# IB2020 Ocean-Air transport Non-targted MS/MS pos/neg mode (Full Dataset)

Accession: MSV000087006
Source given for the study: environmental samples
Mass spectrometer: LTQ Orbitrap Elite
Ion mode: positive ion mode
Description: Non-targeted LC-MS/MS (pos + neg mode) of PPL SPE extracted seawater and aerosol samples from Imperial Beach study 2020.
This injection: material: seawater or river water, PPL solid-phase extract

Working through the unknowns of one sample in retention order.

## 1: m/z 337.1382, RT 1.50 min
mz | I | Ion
277.079 | 3 | C13H13N2O5+ (loss of C3H8O)
277.116 | 2 | C14H17N2O4+ (loss of C2H4O2)
291.095 | 9 | C14H15N2O5+ (loss of C2H6O)
291.131 | 4 | C15H19N2O4+ (loss of CH2O2)
301.078 | 2 | 
301.115 | 3 | 
319.090 | 9 | 
319.126 | 17 | C16H19N2O5+ (loss of H2O)
320.110 | 2 | C16H18NO6+ (loss of NH3)
337.137 | 100 | C16H21N2O6+ precursor
What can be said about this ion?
Tentative composition C16H21N2O6+.

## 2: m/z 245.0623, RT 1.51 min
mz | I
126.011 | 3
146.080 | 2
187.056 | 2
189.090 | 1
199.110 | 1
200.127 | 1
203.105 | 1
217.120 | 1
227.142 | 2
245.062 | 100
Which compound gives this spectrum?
Unassigned.

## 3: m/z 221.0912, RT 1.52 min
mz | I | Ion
130.064 | 5 | C9H8N+ (loss of C2H5NO3)
157.075 | 2 | 
158.059 | 8 | C10H8NO+ (loss of CH5NO2)
165.053 | 9 | C9H9O3+ (loss of C2H4N2)
175.085 | 100 | C10H11N2O+ (loss of CH2O2)
179.105 | 8 | 
203.081 | 2 | 
203.104 | 2 | 
204.064 | 5 | C11H10NO3+ (loss of NH3)
221.091 | 49 | C11H13N2O3+ precursor
Identity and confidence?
Tentatively Oxindolylalanine, NC(CC1C(=O)Nc2ccccc21)C(=O)O (C11H12N2O3, [M+H]+).
Ranked candidates for C11H12N2O3 [M+H]+: Oxindolylalanine, NC(CC1C(=O)Nc2ccccc21)C(=O)O: 0.62; O=C(O)C1CC2c3ccccc3NOC2N1: 0.04; 2-(3-amino-2-oxo-3,4-dihydro-1H-quinolin-4-yl)acetic acid, NC1C(=O)Nc2ccccc2C1CC(=O)O: 0.04; O=C(O)C1CC2(O)c3ccccc3NC2N1: 0.03; none of these: 0.27
